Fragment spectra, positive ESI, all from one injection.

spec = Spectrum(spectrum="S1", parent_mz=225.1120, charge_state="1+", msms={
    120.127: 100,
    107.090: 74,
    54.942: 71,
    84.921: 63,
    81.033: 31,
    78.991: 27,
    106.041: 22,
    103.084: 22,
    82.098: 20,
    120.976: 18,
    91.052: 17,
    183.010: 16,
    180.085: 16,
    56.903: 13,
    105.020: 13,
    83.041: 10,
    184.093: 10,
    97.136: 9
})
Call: Ion formula C12H17O4+; adduct and structure open. This scan alone may not settle the call. Much of the strong signal is not assigned to this ion. Retention 1214 s.

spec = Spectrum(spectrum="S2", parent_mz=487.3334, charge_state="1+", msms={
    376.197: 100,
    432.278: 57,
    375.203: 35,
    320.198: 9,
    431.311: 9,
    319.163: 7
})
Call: Ion formula C30H48O3P+; adduct and structure open. This scan alone may not settle the call. Much of the strong signal is not assigned to this ion. Retention 1212 s.

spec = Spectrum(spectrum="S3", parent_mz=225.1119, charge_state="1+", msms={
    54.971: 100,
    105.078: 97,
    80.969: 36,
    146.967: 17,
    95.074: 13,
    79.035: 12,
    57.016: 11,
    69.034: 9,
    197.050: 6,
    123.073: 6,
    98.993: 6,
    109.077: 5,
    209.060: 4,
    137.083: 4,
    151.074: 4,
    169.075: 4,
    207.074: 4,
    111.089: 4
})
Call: Ion formula C12H17O4+; adduct and structure open. This scan alone may not settle the call. Retention 1212 s.

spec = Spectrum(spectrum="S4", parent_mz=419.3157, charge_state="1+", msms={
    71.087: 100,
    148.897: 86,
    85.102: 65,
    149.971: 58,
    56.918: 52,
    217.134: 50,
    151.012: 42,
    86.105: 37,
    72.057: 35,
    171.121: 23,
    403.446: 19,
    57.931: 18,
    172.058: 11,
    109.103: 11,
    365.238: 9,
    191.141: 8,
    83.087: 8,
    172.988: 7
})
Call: Ion formula C26H43O4+; adduct and structure open. This scan alone may not settle the call. Much of the strong signal is not assigned to this ion. Retention 1213 s.

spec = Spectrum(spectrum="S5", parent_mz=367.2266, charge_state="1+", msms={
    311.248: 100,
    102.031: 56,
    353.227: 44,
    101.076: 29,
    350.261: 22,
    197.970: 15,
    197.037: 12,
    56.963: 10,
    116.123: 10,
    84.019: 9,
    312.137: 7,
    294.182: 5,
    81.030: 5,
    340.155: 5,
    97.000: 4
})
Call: Ion formula C24H31O3+; adduct and structure open. This scan alone may not settle the call. Much of the strong signal is not assigned to this ion. Retention 1212 s.

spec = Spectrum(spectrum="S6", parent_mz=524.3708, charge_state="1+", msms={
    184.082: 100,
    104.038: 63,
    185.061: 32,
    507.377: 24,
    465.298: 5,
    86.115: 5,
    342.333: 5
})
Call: Ion formula C26H55NO7P+; adduct and structure open. This scan alone may not settle the call. Retention 1210 s.

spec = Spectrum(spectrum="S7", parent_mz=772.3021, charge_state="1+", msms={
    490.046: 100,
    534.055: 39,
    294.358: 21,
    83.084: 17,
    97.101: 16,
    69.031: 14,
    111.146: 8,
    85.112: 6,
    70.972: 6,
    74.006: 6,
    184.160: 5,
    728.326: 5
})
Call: Tentative composition C35H50NO18+. Retention 1213 s.
Annotated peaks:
97.101 = C7H13+
490.046 = C17H16NO16+

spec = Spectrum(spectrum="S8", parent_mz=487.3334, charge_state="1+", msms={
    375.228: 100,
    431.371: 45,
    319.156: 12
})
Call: Ion formula C30H48O3P+; adduct and structure open. This scan alone may not settle the call. Much of the strong signal is not assigned to this ion. Retention 1210 s.

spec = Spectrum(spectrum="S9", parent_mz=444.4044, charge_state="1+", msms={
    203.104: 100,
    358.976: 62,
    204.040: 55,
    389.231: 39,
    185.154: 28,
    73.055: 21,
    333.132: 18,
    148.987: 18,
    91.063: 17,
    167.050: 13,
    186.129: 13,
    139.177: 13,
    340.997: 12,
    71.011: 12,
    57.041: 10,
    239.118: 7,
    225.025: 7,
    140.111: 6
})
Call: Ion formula C26H54NO4+; adduct and structure open. This scan alone may not settle the call. Much of the strong signal is not assigned to this ion. Retention 1211 s.

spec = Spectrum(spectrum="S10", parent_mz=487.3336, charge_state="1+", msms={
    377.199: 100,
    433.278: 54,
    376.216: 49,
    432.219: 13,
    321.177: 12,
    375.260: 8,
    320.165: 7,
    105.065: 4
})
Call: Ion formula C30H48O3P+; adduct and structure open. This scan alone may not settle the call. Much of the strong signal is not assigned to this ion. Retention 1213 s.

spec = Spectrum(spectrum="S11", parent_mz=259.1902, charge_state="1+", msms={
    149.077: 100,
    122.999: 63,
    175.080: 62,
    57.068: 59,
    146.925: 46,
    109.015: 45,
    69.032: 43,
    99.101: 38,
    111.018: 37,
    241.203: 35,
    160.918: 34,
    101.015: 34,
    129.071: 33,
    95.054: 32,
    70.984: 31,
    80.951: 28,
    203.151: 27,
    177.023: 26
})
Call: Unassigned. Retention 1214 s.

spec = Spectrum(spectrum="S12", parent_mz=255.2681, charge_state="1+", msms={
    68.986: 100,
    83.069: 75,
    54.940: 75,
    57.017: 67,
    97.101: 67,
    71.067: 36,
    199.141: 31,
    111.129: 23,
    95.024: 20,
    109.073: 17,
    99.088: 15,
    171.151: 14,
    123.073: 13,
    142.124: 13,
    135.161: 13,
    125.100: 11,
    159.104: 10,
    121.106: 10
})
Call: Ion formula C17H35O+; adduct and structure open. This scan alone may not settle the call. Much of the strong signal is not assigned to this ion. Retention 1213 s.

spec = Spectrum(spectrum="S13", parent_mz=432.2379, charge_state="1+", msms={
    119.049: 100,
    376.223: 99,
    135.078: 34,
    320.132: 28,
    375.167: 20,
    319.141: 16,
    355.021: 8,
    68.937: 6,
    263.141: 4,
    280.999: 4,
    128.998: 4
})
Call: Tentative composition C24H34NO6+. Retention 1213 s.
Annotated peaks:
119.049 = C8H7O+
319.141 = C17H21NO5+•
375.167 = C20H25NO6+•
376.223 = C22H32O5+•

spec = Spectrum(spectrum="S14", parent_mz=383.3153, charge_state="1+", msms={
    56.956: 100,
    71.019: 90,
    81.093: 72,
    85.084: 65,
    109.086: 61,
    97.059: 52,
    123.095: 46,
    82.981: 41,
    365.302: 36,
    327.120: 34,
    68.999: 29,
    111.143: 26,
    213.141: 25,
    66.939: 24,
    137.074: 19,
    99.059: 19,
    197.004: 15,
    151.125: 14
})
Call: Ion formula C23H43O4+; adduct and structure open. This scan alone may not settle the call. Much of the strong signal is not assigned to this ion. Retention 1210 s.

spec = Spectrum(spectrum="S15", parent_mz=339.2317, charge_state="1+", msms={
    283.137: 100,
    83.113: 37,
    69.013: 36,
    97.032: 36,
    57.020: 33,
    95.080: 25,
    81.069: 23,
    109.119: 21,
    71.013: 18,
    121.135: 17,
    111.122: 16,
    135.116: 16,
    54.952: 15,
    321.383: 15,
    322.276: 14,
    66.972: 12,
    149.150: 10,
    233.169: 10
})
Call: Unassigned. Retention 1214 s.

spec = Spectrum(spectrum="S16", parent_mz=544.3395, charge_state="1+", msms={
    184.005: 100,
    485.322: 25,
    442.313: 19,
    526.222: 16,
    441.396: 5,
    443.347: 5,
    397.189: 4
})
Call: Ion formula C28H51NO7P+; adduct and structure open. This scan alone may not settle the call. Much of the strong signal is not assigned to this ion. Retention 1212 s.

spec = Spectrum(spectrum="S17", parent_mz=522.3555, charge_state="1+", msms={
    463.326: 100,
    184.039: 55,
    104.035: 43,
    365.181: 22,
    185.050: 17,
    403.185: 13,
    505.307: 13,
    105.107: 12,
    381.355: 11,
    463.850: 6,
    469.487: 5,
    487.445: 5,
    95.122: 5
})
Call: Ion formula C26H53NO7P+; adduct and structure open. This scan alone may not settle the call. Much of the strong signal is not assigned to this ion. Retention 1213 s.

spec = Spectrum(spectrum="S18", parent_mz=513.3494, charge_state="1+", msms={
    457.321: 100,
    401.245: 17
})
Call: Tentative composition C32H50O3P+. This scan alone may not settle the call. Retention 1213 s.
Structure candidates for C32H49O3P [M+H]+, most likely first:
CC(C)COp1oc2c(C(C)(C)C)cc(C(C)(C)C)cc2c2cc(C(C)(C)C)cc(C(C)(C)C)c2o1 0.08
CCCCOp1oc2c(C(C)(C)C)cc(C(C)(C)C)cc2c2cc(C(C)(C)C)cc(C(C)(C)C)c2o1 (in silico) 0.05
not listed 0.87

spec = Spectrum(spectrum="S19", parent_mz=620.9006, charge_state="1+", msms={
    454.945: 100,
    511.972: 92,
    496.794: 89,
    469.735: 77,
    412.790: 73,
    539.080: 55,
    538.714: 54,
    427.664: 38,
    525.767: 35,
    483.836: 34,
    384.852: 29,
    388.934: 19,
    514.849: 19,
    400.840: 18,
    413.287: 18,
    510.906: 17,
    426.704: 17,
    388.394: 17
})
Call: Reads as inorganic or metal-containing ion. Retention 1212 s.

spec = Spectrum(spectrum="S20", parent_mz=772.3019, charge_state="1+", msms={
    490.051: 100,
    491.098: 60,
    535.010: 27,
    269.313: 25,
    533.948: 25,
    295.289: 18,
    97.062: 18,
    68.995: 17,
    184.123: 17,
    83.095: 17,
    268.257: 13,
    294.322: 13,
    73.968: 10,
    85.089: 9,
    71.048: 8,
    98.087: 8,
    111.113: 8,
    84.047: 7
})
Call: Tentative composition C35H50NO18+. This scan alone may not settle the call. Much of the strong signal is not assigned to this ion. Retention 1214 s.

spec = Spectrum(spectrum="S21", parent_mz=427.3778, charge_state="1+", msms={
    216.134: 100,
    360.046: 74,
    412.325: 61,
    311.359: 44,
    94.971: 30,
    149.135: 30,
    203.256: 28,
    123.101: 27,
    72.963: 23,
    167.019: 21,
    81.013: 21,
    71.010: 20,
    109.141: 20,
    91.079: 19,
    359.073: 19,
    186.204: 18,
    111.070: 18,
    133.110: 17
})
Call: Tentative composition C26H51O4+. This scan alone may not settle the call. Much of the strong signal is not assigned to this ion. Retention 1211 s.

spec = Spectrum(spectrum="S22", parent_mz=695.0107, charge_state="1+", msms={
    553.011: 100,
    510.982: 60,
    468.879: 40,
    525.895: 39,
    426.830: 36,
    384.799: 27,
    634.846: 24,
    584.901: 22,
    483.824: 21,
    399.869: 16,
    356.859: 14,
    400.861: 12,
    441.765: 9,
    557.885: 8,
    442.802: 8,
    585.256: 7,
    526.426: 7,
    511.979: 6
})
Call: Reads as inorganic or metal-containing ion. Retention 1214 s.

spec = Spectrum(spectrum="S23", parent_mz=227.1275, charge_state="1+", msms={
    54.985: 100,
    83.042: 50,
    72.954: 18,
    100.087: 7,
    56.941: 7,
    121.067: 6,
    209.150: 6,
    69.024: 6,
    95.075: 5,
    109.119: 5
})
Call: Ion formula C12H19O4+; adduct and structure open. This scan alone may not settle the call. Much of the strong signal is not assigned to this ion. Retention 1212 s.

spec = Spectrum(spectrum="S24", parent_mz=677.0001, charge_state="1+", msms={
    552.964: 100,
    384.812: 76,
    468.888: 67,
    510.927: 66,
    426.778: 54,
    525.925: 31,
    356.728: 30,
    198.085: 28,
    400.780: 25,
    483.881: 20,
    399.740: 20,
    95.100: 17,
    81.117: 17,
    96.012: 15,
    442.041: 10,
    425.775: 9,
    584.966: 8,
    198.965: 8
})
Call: Reads as inorganic or metal-containing ion. Retention 1213 s.

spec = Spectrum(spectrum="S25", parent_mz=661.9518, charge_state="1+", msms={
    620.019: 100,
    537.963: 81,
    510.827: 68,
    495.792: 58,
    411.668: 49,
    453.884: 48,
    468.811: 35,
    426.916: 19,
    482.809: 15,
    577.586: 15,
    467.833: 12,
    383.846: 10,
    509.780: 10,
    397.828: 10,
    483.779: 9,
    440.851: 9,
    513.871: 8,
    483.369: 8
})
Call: Reads as inorganic or metal-containing ion. Retention 1211 s.

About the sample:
Organism: Homo sapiens
MS platform: Orbitrap Eclipse
Preparation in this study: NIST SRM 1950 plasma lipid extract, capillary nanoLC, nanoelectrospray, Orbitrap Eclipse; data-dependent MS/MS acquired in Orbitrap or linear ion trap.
Method: MS/MS in quadrupole linear ion trap
Material: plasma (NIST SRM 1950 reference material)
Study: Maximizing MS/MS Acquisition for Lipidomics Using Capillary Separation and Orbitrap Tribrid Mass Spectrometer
